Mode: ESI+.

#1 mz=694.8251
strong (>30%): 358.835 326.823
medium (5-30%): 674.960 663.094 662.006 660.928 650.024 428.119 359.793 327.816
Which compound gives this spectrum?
Reads as inorganic or metal-containing ion. tR 4.4 min.

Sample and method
Source: Fungi
MS platform: amaZon X
Study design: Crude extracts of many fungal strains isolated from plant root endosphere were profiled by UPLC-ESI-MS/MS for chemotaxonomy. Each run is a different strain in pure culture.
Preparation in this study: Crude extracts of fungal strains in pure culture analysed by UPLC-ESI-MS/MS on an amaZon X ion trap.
Material: crude extract of pure fungal culture
Setting: root endosphere isolate
Method: UPLC-ESI-MS/MS, amaZon X
Title: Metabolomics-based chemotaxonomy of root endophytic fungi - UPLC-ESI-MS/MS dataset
